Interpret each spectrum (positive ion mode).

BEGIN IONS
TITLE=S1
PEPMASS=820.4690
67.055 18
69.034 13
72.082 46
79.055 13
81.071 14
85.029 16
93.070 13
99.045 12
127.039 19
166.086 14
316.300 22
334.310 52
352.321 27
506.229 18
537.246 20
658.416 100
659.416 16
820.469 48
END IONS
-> Precursor loses C6H10O5 to 658.416. Low-mass fragments fit 127.039 C6H7O3+, 99.045 C5H7O2+, 93.070 C7H9+, 85.029 C4H5O2+, 79.055 C6H7+. No confident formula. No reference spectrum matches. Energy setting: 27.5.

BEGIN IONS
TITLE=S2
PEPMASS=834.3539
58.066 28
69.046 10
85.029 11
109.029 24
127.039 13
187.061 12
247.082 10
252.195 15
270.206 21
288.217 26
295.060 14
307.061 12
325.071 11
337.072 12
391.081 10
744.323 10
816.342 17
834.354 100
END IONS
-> Low-mass fragments fit 127.039 C6H7O3+, 109.029 C6H5O2+, 85.029 C4H5O2+. No confident formula. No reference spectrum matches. Energy setting: 27.5.

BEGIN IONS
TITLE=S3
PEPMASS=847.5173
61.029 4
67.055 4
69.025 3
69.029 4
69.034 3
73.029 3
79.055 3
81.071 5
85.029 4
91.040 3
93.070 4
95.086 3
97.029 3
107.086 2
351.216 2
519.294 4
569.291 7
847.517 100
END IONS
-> Peaks explained: 519.294 C27H44NaO8+, 93.070 C7H9+, 85.029 C4H5O2+, 81.071 C6H9+, 67.055 C5H7+, 61.029 C2H5O2+. Likely formula C45H76O13 ([M+Na]+, ion C45H76NaO13+). (p = 0.75). Energy setting: 27.5.

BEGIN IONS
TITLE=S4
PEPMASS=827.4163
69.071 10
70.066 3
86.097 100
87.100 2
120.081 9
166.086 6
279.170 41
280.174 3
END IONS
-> Low-mass fragments fit 120.081 C8H10N+, 86.097 C5H12N+. Possible markers: 86.097 (leucine or isoleucine immonium). No confident formula. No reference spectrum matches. Energy setting: 27.5.

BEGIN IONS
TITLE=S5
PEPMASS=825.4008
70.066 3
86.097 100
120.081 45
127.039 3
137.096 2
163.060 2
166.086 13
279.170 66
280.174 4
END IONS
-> Low-mass fragments fit 120.081 C8H10N+, 86.097 C5H12N+. Possible markers: 120.081 (phenylalanine immonium), 86.097 (leucine or isoleucine immonium). No confident formula. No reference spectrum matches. Energy setting: 27.5.

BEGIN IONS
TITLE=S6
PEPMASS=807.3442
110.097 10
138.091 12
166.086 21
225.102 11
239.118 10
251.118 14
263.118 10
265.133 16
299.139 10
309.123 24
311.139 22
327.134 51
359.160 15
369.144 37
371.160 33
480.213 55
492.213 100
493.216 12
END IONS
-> Assigned ions: 492.213 C27H30N3O6+, 480.213 C26H30N3O6+. [M+H]+ of C41H50N4O13; a weak lead is C=CC1=C(C)C(Cc2[nH]c(C3c4[nH]c(Cc5[nH]c(C=O)c(C)c5CCOC5OC(CO)C(O)C(O)C5O)c(C)c4C(=O)C3C(=O)OC)c(CCC(=O)O)c2C)NC1=O or something close to it. Likely class: Tetrapyrroles and derivatives. (p = 0.53). Energy setting: 27.5.
Candidates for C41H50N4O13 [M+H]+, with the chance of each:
  C=CC1=C(C)C(Cc2[nH]c(C3c4[nH]c(Cc5[nH]c(C=O)c(C)c5CCOC5OC(CO)C(O)C(O)C5O)c(C)c4C(=O)C3C(=O)OC)c(CCC(=O)O)c2C)NC1=O: 53%
  something else: 47%

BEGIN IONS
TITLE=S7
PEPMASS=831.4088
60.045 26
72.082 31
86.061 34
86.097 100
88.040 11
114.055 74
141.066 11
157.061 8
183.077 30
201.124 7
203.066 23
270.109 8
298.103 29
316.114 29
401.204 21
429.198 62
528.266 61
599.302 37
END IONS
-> Low-mass fragments fit 141.066 C6H9N2O2+, 114.055 C5H8NO2+, 88.040 C3H6NO2+, 86.097 C5H12N+, 86.061 C4H8NO+. Possible markers: 86.097 (leucine or isoleucine immonium). No confident formula. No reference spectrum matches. Energy setting: 27.5.

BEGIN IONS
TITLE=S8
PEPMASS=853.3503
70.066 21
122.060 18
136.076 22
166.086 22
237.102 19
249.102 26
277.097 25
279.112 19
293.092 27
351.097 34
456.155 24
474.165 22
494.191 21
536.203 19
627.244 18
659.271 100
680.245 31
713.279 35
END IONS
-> Assigned ions: 680.245 C34H38N3O12+, 351.097 C19H15N2O5+, 293.092 C17H13N2O3+, 277.097 C17H13N2O2+, 249.102 C16H13N2O+, 166.086 C9H12NO2+. Best ion formula, uncertain: C42H53N4O15+. (p = 0.57). Energy setting: 27.5.

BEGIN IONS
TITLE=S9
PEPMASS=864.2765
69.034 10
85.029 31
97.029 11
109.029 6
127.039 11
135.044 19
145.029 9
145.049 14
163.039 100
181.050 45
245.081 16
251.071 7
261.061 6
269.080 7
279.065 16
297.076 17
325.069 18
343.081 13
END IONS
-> Fragments: 181.050 C9H9O4+, 163.039 C9H7O3+. Best ion formula, uncertain: C36H50NO23+. (p = 0.83). Energy setting: 27.5.

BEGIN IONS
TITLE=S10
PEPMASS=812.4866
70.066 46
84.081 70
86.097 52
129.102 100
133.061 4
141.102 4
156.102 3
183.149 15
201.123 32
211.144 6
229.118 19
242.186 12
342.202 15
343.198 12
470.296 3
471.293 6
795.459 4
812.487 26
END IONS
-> Low-mass fragments fit 129.102 C6H13N2O+, 86.097 C5H12N+, 84.081 C5H10N+. Possible markers: 86.097 (leucine or isoleucine immonium), 84.081 (lysine or pipecolate immonium). No confident formula. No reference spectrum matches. Energy setting: 27.5.

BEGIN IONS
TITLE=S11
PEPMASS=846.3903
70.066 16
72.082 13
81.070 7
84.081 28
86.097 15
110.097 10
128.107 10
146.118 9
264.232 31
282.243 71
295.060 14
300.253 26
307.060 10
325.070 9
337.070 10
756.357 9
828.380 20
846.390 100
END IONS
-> Precursor loses H2O to 828.380. Low-mass fragments fit 146.118 C7H16NO2+, 128.107 C7H14NO+, 110.097 C7H12N+, 86.097 C5H12N+, 84.081 C5H10N+. Possible markers: 86.097 (leucine or isoleucine immonium), 84.081 (lysine or pipecolate immonium). No confident formula. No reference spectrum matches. Energy setting: 27.5.

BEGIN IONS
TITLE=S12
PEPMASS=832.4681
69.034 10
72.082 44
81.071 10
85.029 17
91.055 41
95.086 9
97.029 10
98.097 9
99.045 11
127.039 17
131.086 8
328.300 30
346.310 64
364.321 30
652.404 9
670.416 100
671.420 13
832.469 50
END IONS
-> Precursor loses C6H10O5 to 670.416. Low-mass fragments fit 127.039 C6H7O3+, 99.045 C5H7O2+, 91.055 C7H7+, 85.029 C4H5O2+, 81.071 C6H9+. Possible markers: 91.055 (benzyl or tropylium). No confident formula. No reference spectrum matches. Energy setting: 27.5.

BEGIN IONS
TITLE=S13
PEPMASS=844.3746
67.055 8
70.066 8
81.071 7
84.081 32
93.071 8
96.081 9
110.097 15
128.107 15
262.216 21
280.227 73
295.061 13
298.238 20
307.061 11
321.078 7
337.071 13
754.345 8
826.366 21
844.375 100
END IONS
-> Precursor loses H2O to 826.366. Low-mass fragments fit 128.107 C7H14NO+, 110.097 C7H12N+, 96.081 C6H10N+, 93.071 C7H9+, 84.081 C5H10N+. Possible markers: 84.081 (lysine or pipecolate immonium). No confident formula. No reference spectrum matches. Energy setting: 27.5.

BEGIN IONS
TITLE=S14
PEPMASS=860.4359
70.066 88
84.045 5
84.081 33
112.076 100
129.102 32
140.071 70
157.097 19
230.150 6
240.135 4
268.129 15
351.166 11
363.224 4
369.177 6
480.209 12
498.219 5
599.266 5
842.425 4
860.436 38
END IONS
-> Low-mass fragments fit 157.097 C7H13N2O2+, 140.071 C7H10NO2+, 129.102 C6H13N2O+, 112.076 C6H10NO+, 84.081 C5H10N+. Possible markers: 84.081 (lysine or pipecolate immonium). No confident formula. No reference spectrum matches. Energy setting: 27.5.

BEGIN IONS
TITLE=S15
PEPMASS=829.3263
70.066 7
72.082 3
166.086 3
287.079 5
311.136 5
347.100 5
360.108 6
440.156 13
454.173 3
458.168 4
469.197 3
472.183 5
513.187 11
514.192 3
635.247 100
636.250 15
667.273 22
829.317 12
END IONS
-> Precursor loses C6H10O5 to 667.273. Fragment formulas: 440.156 C20H26NO10+, 360.108 C18H18NO7+, 70.066 C4H8N+. [M+Na]+ of C41H50N4O13; a weak lead is C=CC1=C(C)C(Cc2[nH]c(C3c4[nH]c(Cc5[nH]c(C=O)c(C)c5CCOC5OC(CO)C(O)C(O)C5O)c(C)c4C(=O)C3C(=O)OC)c(CCC(=O)O)c2C)NC1=O or something close to it. Likely class: Tetrapyrroles and derivatives. (p = 0.52). Energy setting: 27.5.
Candidates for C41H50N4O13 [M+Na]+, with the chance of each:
  C=CC1=C(C)C(Cc2[nH]c(C3c4[nH]c(Cc5[nH]c(C=O)c(C)c5CCOC5OC(CO)C(O)C(O)C5O)c(C)c4C(=O)C3C(=O)OC)c(CCC(=O)O)c2C)NC1=O: 33%
  C=CC1=C(C)C(Cc2[nH]c(C3c4[nH]c(Cc5[nH]c(C=O)c(C)c5CCO)c(C)c4C(=O)C3C(=O)OC)c(CCC(=O)OC3OC(CO)C(O)C(O)C3O)c2C)NC1=O (in silico): 3%
  something else: 64%

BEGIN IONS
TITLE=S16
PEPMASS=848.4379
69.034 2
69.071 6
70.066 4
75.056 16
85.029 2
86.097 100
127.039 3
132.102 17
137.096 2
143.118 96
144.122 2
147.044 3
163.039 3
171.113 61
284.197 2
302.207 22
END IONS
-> Low-mass fragments fit 171.113 C8H15N2O2+, 143.118 C7H15N2O+, 132.102 C6H14NO2+, 86.097 C5H12N+. Possible markers: 86.097 (leucine or isoleucine immonium). No confident formula. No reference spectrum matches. Energy setting: 27.5.

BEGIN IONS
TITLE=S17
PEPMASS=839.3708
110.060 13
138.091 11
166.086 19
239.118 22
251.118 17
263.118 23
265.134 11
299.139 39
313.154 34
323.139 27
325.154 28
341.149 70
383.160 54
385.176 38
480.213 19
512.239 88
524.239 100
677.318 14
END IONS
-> Precursor loses C6H10O5 to 677.318. Low-mass fragments fit 138.091 C8H12NO+, 110.060 C6H8NO+. No confident formula. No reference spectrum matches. Energy setting: 27.5.

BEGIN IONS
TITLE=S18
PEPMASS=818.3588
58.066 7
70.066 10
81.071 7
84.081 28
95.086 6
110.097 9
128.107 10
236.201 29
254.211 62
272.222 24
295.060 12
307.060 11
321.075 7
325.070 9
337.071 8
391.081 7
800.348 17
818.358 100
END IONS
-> Precursor loses H2O to 800.348. Low-mass fragments fit 128.107 C7H14NO+, 110.097 C7H12N+, 95.086 C7H11+, 84.081 C5H10N+, 81.071 C6H9+. Possible markers: 84.081 (lysine or pipecolate immonium). No confident formula. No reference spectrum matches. Energy setting: 27.5.

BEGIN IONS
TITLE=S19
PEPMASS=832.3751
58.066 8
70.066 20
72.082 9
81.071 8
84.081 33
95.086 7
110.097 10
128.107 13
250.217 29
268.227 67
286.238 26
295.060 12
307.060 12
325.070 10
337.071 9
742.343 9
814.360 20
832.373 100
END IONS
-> Low-mass fragments fit 128.107 C7H14NO+, 110.097 C7H12N+, 95.086 C7H11+, 84.081 C5H10N+, 81.071 C6H9+. Possible markers: 84.081 (lysine or pipecolate immonium). No confident formula. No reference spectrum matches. Energy setting: 27.5.

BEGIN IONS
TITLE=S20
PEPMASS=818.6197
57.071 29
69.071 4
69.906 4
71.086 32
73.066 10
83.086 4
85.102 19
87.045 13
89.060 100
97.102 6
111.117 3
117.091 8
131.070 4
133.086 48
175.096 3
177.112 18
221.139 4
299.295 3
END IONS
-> Fragment formulas: 133.086 C6H13O3+, 89.060 C4H9O2+, 71.086 C5H11+, 57.071 C4H9+. [M+NH4]+ of C41H84O14; a weak lead is CCCCCCCCCCCCCCCOCCOCCOCCOCCOCCOCCOCCOCCOCCOCCOCCOCCOCCO or something close to it. Likely class: Organooxygen compounds. (p = 0.52). Energy setting: 27.5.
Candidates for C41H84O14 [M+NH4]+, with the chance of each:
  CCCCCCCCCCCCCCCOCCOCCOCCOCCOCCOCCOCCOCCOCCOCCOCCOCCOCCO: 52%
  something else: 48%

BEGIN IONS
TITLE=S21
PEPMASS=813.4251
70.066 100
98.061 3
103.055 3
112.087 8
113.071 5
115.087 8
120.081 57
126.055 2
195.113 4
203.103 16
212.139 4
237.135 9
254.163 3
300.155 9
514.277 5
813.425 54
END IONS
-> Low-mass fragments fit 120.081 C8H10N+, 115.087 C5H11N2O+, 113.071 C5H9N2O+, 112.087 C5H10N3+. Possible markers: 120.081 (phenylalanine immonium). No confident formula. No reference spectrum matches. Energy setting: 27.5.

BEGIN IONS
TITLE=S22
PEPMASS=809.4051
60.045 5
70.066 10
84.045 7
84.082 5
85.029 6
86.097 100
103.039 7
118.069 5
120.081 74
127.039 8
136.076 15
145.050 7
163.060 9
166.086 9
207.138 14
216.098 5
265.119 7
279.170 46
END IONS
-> Low-mass fragments fit 163.060 C6H11O5+, 136.076 C8H10NO+, 127.039 C6H7O3+, 120.081 C8H10N+, 86.097 C5H12N+. Possible markers: 120.081 (phenylalanine immonium), 86.097 (leucine or isoleucine immonium). No confident formula. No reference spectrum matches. Energy setting: 27.5.

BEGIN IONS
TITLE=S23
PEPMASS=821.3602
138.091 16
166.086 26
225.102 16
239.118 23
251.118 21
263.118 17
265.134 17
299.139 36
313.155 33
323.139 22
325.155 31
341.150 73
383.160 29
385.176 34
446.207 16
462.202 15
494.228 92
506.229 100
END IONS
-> Fragment formulas: 506.229 C28H32N3O6+, 494.228 C27H32N3O6+, 341.150 C19H21N2O4+. Likely formula C42H52N4O13 ([M+H]+, ion C42H53N4O13+). Likely class: Tetrapyrroles and derivatives. (p = 0.82). Energy setting: 27.5.

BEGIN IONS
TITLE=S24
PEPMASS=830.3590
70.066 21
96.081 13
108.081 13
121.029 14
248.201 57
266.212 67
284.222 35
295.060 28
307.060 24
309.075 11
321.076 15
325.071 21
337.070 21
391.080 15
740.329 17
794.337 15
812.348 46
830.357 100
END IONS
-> Precursor loses H2O to 812.348. Low-mass fragments fit 108.081 C7H10N+, 96.081 C6H10N+. No confident formula. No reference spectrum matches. Energy setting: 27.5.

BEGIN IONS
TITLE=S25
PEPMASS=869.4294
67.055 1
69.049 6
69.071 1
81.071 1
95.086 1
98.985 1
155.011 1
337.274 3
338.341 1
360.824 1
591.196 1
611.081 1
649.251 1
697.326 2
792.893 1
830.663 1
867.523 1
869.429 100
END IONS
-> Low-mass fragments fit 95.086 C7H11+, 81.071 C6H9+. No confident formula. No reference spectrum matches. Energy setting: 27.5.
